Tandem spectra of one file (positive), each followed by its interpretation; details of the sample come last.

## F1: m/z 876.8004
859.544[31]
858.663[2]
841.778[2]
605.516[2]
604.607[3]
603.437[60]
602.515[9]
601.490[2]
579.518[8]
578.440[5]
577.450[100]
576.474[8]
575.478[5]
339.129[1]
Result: Tentative composition C55H106NO6+. This scan alone may not settle the call. Much of the strong signal is not assigned to this ion. tR 0.0 min.

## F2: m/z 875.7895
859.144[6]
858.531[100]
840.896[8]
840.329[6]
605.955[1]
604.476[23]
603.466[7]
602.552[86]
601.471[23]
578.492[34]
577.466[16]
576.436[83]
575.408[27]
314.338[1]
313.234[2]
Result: Tentative composition C55H104NO6+. The selected precursor is its M+1 isotope peak. tR 0.1 min.

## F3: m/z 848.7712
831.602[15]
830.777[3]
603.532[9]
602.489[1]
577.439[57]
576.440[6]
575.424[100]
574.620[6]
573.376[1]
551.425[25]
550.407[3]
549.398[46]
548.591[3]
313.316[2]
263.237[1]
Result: Tentative composition C53H102NO6+. This scan alone may not settle the call. Much of the strong signal is not assigned to this ion. tR 0.2 min.

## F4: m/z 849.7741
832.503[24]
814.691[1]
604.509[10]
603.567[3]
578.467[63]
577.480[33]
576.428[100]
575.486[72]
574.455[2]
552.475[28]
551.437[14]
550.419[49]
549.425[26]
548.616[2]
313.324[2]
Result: Tentative composition C53H102NO6+. The selected precursor is its M+1 isotope peak. tR 0.2 min.

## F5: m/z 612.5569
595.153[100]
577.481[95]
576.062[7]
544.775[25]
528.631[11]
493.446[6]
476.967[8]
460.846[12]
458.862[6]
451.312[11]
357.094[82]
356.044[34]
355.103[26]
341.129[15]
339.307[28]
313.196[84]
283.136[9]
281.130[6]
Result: Tentative composition C37H74NO5+. This scan alone may not settle the call. Much of the strong signal is not assigned to this ion. tR 0.3 min.

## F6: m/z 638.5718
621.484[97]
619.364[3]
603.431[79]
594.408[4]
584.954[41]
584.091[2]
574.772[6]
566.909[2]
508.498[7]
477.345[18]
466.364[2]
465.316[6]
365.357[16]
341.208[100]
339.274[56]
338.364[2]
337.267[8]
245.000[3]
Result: Tentative composition C39H76NO5+. Much of the strong signal is not assigned to this ion. tR 0.8 min.

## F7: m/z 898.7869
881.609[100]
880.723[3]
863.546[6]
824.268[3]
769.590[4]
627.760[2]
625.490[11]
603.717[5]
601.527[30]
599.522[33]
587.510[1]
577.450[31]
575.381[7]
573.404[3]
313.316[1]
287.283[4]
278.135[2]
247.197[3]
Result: Tentative composition C57H104NO6+. Much of the strong signal is not assigned to this ion. tR 0.9 min.

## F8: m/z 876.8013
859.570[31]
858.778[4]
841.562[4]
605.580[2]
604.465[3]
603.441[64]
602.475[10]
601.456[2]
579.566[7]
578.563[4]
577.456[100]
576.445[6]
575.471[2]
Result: Tentative composition C55H106NO6+. Much of the strong signal is not assigned to this ion. tR 1.3 min.

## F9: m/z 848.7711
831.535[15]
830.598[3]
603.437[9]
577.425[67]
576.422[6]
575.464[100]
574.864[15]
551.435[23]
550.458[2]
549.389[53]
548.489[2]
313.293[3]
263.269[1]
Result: Tentative composition C53H102NO6+. This scan alone may not settle the call. Much of the strong signal is not assigned to this ion. tR 1.4 min.

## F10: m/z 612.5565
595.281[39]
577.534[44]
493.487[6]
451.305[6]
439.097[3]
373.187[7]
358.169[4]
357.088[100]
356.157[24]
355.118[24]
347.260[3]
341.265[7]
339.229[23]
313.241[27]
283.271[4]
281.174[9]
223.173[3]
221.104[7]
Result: Tentative composition C37H74NO5+. This scan alone may not settle the call. Much of the strong signal is not assigned to this ion. tR 1.4 min.

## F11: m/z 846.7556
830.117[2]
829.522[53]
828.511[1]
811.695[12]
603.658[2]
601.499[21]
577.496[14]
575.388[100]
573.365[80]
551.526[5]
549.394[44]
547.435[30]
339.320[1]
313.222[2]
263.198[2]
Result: Tentative composition C53H100NO6+. This scan alone may not settle the call. Much of the strong signal is not assigned to this ion. tR 1.8 min.

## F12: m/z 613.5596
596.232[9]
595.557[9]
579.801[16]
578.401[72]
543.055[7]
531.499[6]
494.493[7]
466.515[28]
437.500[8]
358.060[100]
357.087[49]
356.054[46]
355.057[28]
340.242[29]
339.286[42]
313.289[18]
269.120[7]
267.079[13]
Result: Tentative composition C37H74NO5+. The selected precursor is its M+1 isotope peak. tR 2.0 min.

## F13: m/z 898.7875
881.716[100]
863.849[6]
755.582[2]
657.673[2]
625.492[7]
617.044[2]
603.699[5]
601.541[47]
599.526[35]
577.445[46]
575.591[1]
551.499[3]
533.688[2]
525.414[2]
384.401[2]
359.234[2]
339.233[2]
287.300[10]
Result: Tentative composition C57H104NO6+. tR 2.0 min.
Peak assignments: 601.541: C36H73O6+ | 599.526: C36H71O6+ | 577.445: C35H61O6+

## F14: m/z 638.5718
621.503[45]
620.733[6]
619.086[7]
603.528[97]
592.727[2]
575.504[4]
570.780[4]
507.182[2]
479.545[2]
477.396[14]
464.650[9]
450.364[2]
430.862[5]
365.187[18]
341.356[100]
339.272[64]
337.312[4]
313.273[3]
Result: Tentative composition C39H76NO5+. Much of the strong signal is not assigned to this ion. tR 2.2 min.

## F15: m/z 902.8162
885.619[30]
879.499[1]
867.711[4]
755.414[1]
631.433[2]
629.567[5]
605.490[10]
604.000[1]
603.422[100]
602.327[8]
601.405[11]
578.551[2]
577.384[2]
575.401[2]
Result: Tentative composition C57H108NO6+. Much of the strong signal is not assigned to this ion. tR 2.3 min.

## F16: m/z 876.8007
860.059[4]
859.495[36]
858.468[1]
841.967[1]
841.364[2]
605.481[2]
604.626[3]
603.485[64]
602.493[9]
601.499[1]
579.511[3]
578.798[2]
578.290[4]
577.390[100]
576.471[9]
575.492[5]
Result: Tentative composition C55H106NO6+. This scan alone may not settle the call. Much of the strong signal is not assigned to this ion. tR 2.3 min.

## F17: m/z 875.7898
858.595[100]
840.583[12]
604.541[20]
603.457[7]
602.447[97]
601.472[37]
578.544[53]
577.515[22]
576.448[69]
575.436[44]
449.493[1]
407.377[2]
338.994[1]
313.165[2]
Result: Tentative composition C55H104NO6+. The selected precursor is its M+1 isotope peak. tR 2.4 min.

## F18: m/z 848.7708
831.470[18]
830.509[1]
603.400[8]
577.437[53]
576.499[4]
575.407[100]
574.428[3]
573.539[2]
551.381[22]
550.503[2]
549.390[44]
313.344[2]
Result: Tentative composition C53H102NO6+. This scan alone may not settle the call. Much of the strong signal is not assigned to this ion. tR 2.5 min.

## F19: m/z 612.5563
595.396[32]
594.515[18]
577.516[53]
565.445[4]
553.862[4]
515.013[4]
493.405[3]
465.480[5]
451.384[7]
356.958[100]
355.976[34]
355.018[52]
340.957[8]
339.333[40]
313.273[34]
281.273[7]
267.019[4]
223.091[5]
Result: Tentative composition C37H74NO5+. Much of the strong signal is not assigned to this ion. tR 2.6 min.

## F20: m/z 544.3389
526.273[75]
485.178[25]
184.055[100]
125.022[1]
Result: Tentative composition C28H51NO7P+. This scan alone may not settle the call. Much of the strong signal is not assigned to this ion. tR 3.8 min.

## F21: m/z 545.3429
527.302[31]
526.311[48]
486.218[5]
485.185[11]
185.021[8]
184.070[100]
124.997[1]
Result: Tentative composition C28H51NO7P+. The selected precursor is its M+1 isotope peak. tR 3.9 min.

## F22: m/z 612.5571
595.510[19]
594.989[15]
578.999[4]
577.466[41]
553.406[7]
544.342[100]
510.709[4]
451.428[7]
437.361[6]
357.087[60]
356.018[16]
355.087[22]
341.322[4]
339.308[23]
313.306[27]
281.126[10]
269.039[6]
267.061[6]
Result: Tentative composition C37H74NO5+. Much of the strong signal is not assigned to this ion. tR 4.5 min.

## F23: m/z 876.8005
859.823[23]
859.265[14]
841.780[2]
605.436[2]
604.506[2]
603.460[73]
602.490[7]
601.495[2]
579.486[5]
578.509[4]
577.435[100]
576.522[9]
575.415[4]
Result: Tentative composition C55H106NO6+. This scan alone may not settle the call. Much of the strong signal is not assigned to this ion. tR 4.7 min.

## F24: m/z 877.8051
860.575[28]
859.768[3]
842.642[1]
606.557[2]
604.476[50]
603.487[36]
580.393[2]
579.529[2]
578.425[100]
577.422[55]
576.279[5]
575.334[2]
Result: Tentative composition C55H106NO6+. The selected precursor is its M+1 isotope peak. tR 5.2 min.

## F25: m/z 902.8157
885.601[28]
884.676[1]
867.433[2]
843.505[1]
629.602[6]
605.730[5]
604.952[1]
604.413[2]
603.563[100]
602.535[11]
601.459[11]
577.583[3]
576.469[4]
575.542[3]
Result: Tentative composition C57H108NO6+. tR 5.3 min.
Peak assignments: 629.602: C39H81O5+ | 602.535: C35H72NO6+

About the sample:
Source: Mus musculus
Mass spectrometer: LTQ-FT Thermo Scientific
Sample metadata: method: phospholipid positive mode LC-MS, FT-ICR; material: hepatocyte lipid droplets; genotype: wild type; treatment: fed high-fat diet
Project: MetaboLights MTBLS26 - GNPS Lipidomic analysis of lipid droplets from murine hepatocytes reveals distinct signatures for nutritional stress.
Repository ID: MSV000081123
